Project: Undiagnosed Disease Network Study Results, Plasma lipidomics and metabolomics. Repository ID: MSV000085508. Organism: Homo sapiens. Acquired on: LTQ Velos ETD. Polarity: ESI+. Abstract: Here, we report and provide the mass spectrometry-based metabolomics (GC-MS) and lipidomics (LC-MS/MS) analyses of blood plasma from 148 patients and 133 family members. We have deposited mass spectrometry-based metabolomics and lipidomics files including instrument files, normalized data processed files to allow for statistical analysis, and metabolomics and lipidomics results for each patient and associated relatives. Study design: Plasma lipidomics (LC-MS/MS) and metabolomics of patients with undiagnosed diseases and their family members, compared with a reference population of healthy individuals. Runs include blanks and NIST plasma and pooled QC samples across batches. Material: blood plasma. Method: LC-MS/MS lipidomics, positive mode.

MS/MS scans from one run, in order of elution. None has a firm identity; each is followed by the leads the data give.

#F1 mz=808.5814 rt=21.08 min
95.0854:14 123.1172:11 146.9820:888[C2H5NaO4P+] 184.0736:143 263.2373:18 443.2550:11 465.2380:62[C23H39NaO6P+] 469.2700:19 502.3302:16 506.3600:11 603.5353:479 625.5170:999 626.5228:20 749.5102:289[C41H75NaO8P+ loss of C3H9N] 808.5840:106[C44H84NNaO8P+ (precursor)]
Annotation?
Likely formula C44H84NO8P ([M+Na]+, ion C44H84NNaO8P+). (p = 0.70)

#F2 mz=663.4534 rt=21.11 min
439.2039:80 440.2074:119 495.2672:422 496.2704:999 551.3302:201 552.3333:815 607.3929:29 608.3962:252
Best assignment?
Likely Tris(2,4-di-tert-butylphenyl)phosphate, CC(C)(C)c1ccc(OP(=O)(Oc2ccc(C(C)(C)C)cc2C(C)(C)C)Oc2ccc(C(C)(C)C)cc2C(C)(C)C)c(C(C)(C)C)c1 (C42H63O4P, [M+H]+).

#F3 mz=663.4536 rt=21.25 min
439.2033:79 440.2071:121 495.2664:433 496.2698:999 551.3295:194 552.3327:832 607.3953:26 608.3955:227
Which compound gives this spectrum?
Likely Tris(2,4-di-tert-butylphenyl)phosphate, CC(C)(C)c1ccc(OP(=O)(Oc2ccc(C(C)(C)C)cc2C(C)(C)C)Oc2ccc(C(C)(C)C)cc2C(C)(C)C)c(C(C)(C)C)c1 (C42H63O4P, [M+H]+).

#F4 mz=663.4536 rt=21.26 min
551.4194:39 552.3942:117 607.5997:215 608.4382:999[C39H61O3P+•] 609.1468:24
Which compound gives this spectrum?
Likely Tris(2,4-di-tert-butylphenyl)phosphate, CC(C)(C)c1ccc(OP(=O)(Oc2ccc(C(C)(C)C)cc2C(C)(C)C)Oc2ccc(C(C)(C)C)cc2C(C)(C)C)c(C(C)(C)C)c1 (C42H63O4P, [M+H]+). Class: Organic phosphoric acids and derivatives. A better scan would help confirm this. (p = 0.77).
Ranked candidates for C42H63O4P [M+H]+: Tris(2,4-di-tert-butylphenyl)phosphate, CC(C)(C)c1ccc(OP(=O)(Oc2ccc(C(C)(C)C)cc2C(C)(C)C)Oc2ccc(C(C)(C)C)cc2C(C)(C)C)c(C(C)(C)C)c1, p=0.77 | none of these, p=0.23

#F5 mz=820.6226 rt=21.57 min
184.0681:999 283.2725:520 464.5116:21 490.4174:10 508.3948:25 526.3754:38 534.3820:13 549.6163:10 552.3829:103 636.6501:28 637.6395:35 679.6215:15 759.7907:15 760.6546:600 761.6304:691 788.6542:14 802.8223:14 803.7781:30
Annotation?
Ion formula probably C48H87NO7P+. Much of the strong signal is not assigned to this ion.

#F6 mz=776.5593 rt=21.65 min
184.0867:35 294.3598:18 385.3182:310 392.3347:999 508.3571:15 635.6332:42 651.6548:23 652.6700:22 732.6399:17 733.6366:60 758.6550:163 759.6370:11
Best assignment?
Ion formula probably C45H79NO7P+.

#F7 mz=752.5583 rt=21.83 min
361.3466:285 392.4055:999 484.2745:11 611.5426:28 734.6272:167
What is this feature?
Ion formula probably C43H79NO7P+. Much of the strong signal is not assigned to this ion.

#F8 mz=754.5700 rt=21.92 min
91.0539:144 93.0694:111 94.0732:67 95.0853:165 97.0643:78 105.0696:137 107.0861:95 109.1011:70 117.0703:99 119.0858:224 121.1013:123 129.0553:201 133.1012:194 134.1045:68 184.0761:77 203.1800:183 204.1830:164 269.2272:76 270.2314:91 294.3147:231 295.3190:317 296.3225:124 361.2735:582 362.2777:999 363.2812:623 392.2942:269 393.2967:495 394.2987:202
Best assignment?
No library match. No formula scored well. Low-mass fragments fit 133.1012 C10H13+, 129.0553 C6H9O3+, 121.1013 C9H13+, 119.0858 C9H11+, 117.0703 C9H9+, 109.1011 C8H13+, 107.0861 C8H11+, 105.0696 C8H9+, 95.0853 C7H11+, 93.0694 C7H9+, 91.0539 C7H7+.

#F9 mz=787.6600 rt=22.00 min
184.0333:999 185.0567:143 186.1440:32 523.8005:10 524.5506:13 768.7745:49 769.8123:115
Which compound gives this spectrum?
Ion formula probably C45H90N2O6P+. What was isolated is the M+2 isotope of that ion.

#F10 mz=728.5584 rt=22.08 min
337.3435:217 392.3326:999[C28H42N+] 587.5833:13 710.6301:135
Identity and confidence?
Likely formula C41H80NO8P ([M+H-H2O]+, ion C41H79NO7P+). Class: Glycerophospholipids. (p = 0.81)

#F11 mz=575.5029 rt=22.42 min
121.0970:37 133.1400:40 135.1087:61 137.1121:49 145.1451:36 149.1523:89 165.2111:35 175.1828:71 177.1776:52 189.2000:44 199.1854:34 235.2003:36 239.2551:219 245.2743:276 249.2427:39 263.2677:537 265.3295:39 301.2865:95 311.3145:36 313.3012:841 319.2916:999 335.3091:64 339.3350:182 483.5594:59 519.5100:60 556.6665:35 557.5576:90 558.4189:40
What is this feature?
Ion formula C37H67O4+; adduct and structure open. A better scan would help confirm this.

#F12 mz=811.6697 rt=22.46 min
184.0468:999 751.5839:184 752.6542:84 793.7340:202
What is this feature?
Ion formula probably C47H92N2O6P+. A better scan would help confirm this.

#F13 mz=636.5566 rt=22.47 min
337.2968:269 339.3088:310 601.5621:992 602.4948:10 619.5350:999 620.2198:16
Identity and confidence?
Ion formula probably C39H74NO5+. A better scan would help confirm this. Much of the strong signal is not assigned to this ion.

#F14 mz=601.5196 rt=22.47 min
93.0699:62[C7H9+] 95.0856:273[C7H11+] 97.1012:87[C7H13+] 107.0857:64[C8H11+] 109.1014:201[C8H13+] 111.1171:42[C8H15+] 119.0858:29[C9H11+] 121.1015:151[C9H13+] 123.1172:117[C9H15+] 133.1016:43[C10H13+] 135.1173:144[C10H15+] 137.1330:70[C10H17+] 147.1173:42[C11H15+] 149.1330:92[C11H17+] 151.1486:45[C11H19+] 161.1331:48[C12H17+] 163.1487:58[C12H19+] 165.1644:30[C12H21+] 175.1487:44[C13H19+] 245.2272:58[C18H29+] 247.2428:53[C18H31+] 263.2378:161[C18H31O+] 265.2534:98[C18H33O+] 339.2900:25[C21H39O3+] 527.4844:88[C36H63O2+ loss of C3H6O2] 545.4949:138[C36H65O3+ loss of C3H4O] 546.4979:36 601.5209:999[C39H69O4+ (precursor)]
Annotation?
Likely formula C39H70O5 ([M+H-H2O]+, ion C39H69O4+). (p = 0.85)

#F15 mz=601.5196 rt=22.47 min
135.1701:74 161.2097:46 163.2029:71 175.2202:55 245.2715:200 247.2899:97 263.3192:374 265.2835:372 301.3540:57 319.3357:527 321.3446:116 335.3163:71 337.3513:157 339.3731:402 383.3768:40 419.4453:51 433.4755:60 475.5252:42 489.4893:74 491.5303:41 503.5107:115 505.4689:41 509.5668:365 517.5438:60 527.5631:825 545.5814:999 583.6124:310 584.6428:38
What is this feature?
Ion formula probably C39H69O4+. A better scan would help confirm this.
